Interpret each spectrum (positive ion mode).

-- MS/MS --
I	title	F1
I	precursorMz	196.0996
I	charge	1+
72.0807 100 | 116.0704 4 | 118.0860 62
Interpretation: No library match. Tentative formulas, best first: C7H18NO3S+ (90% of fragment height). Under C7H18NO3S+: fragment formulas: 118.0860 C5H12NO2+, 116.0704 C5H10NO2+, 72.0807 C4H10N+. It comes off at 74 s.

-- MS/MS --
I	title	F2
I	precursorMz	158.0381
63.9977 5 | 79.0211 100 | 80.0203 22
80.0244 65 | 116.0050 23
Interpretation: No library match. Tentative formulas, best first: C5H8N3OS+ (56% of fragment height). Low-mass fragments fit 80.0244 C3H2N3+. It comes off at 85 s.

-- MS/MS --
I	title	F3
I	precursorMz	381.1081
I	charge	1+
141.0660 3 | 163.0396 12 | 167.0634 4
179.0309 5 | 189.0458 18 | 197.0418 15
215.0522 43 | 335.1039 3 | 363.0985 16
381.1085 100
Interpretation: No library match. Tentative formulas, best first: C15H22N2NaO6S+ (71% of fragment height). Precursor loses H2O to 363.0985. Low-mass fragments fit 141.0660 C6H9N2O2+. It comes off at 227 s.

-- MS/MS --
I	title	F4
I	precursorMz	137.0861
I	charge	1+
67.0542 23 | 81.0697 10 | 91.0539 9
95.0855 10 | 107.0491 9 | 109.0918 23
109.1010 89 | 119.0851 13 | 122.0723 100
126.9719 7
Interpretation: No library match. No formula scored well. Precursor loses CO to 109.0918. It comes off at 266 s.

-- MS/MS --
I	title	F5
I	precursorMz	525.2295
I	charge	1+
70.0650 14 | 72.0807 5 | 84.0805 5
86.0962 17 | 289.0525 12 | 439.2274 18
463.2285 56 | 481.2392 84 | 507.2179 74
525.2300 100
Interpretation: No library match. No formula scored well. Precursor loses CO2 to 481.2392. Low-mass fragments fit 86.0962 C5H12N+, 84.0805 C5H10N+, 72.0807 C4H10N+, 70.0650 C4H8N+. Possible markers: 86.0962 (leucine or isoleucine immonium), 70.0650 (proline immonium). It comes off at 324 s.

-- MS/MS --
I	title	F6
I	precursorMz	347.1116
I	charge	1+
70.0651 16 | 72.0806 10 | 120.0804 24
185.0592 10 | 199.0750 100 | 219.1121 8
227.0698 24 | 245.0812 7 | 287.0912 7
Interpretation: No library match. No formula scored well. Precursor loses C6H10O5 to 185.0592. Low-mass fragments fit 120.0804 C8H10N+, 72.0806 C4H10N+, 70.0651 C4H8N+. Possible markers: 120.0804 (phenylalanine immonium), 70.0651 (proline immonium). It comes off at 337 s.

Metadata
Source: Nicotiana benthamiana
Instrument: Q Exactive
Preparation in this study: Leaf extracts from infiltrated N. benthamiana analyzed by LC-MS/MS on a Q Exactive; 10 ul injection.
Genotype: expressing PmSPS1 and PmSPS2
Material: leaf
Treatment: cinnamic acid-d6 injection
Study: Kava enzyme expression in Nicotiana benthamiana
